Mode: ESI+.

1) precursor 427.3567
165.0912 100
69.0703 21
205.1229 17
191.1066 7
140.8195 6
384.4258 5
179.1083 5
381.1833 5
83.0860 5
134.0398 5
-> Tentatively CC(C)=CCCC(C)=CCCC(C)CCCC1(C)CCc2c(C)c(O)c(C)c(C)c2O1 or a related isomer (C29H46O2, [M+H]+). Likely class: Prenol lipids. Retention time: 8.8 min.
Peak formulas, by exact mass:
  69.0703 C5H9+
  83.0860 C6H11+
  165.0912 C10H13O2+
  191.1066 C12H15O2+
  205.1229 C13H17O2+
Ranked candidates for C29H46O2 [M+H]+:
  48% CC(C)=CCCC(C)=CCCC(C)CCCC1(C)CCc2c(C)c(O)c(C)c(C)c2O1
  52% something else

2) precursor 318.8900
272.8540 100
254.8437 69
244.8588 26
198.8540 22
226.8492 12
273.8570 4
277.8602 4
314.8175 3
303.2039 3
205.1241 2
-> Likely inorganic or metal-containing ion. Retention time: 12.0 min.

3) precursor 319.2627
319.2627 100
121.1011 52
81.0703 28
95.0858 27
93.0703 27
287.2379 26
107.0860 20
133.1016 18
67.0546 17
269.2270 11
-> Tentatively the lipid FA 20:3;O methyl ester (C21H36O3, [M+H-H2O]+). Retention time: 8.7 min.
Peak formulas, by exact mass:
  67.0546 C5H7+
  81.0703 C6H9+
  93.0703 C7H9+
  95.0858 C7H11+
  107.0860 C8H11+
  121.1011 C9H13+
  133.1016 C10H13+
  269.2270 C20H29+ (CH6O2 lost)
  287.2379 C20H31O+ (CH4O lost)
  319.2627 precursor

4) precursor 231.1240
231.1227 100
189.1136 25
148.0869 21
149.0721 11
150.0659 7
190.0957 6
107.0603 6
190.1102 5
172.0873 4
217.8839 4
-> Likely formula C12H14N4O ([M+H]+, ion C12H15N4O+). Retention time: 11.7 min.
Peak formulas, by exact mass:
  107.0603 C6H7N2+
  148.0869 C8H10N3+ (C4H5NO lost)
  150.0659 C7H8N3O+ (C5H7N lost)
  172.0873 C10H10N3+ (C2H5NO lost)
  189.1136 C10H13N4+ (C2H2O lost)
  190.1102 C11H14N2O+•
  231.1227 precursor

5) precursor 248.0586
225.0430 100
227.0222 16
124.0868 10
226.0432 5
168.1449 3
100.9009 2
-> Likely siloxane background ion. Retention time: 9.5 min.

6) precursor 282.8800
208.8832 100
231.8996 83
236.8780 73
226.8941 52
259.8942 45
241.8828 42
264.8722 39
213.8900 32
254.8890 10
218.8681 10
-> Likely inorganic or metal-containing ion. Retention time: 12.0 min.

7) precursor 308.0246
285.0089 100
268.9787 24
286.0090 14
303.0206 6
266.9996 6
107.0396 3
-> Likely siloxane background ion. Retention time: 9.6 min.

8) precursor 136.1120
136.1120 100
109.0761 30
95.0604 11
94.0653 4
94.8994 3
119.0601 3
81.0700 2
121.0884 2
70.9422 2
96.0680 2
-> The ion is C9H14N+. Retention time: 8.7 min.

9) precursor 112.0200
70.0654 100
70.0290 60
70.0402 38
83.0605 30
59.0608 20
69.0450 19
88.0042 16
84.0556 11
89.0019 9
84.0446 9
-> No confident formula. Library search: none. Retention time: 11.8 min.

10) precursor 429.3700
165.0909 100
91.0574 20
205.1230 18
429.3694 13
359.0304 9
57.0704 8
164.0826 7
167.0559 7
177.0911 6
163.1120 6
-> Ion formula probably C29H49O2+. Retention time: 10.1 min.
Peak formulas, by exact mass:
  57.0704 C4H9+
  163.1120 C11H15O+
  165.0909 C10H13O2+
  177.0911 C11H13O2+
  205.1230 C13H17O2+
  429.3694 precursor
Ranked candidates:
  14% Cc1c(C)c2c(c(C)c1O)C=CC(C)(CCCC(C)CCCC(C)CCCC(C)C)O2 as [M+H]+
  9% Cc1c(C)c2c(c(C)c1O)CCC(C)(CCCC(C)CCCC(C)CCCC(C)(C)O)O2 as [M+H-H2O]+
  77% something else

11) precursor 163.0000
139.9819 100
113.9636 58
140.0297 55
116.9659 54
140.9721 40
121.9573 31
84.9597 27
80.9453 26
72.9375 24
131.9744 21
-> Likely inorganic or metal-containing ion. Retention time: 12.2 min.

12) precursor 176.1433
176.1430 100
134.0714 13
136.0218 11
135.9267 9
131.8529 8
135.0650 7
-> Ion formula probably C12H18N+. Retention time: 9.2 min.

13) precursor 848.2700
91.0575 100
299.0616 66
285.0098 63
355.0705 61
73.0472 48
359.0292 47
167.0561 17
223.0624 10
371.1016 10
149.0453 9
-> Likely siloxane background ion. Retention time: 11.3 min.

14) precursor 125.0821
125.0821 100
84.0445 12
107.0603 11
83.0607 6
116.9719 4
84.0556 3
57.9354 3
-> Ion formula probably C5H9N4+. Retention time: 11.2 min.

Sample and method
Organism: Mus musculus
Mass spectrometer: Q Exactive
Study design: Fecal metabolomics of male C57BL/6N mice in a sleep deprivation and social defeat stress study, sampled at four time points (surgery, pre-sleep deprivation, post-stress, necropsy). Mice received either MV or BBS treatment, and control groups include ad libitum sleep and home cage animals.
Sleep: sleep deprivation
Material: stool
Strain: C57BL/6N
Latitude and longitude as deposited: 42.06 N, 87.67 W
Extract: methanol-water (1:1)
Treatment: MV
Time: pre sleep deprivation
Method: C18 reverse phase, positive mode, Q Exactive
Dataset: ONR Primary - Stool
Tags: sleep, GNPS, ONR, Stool, Metabolomics
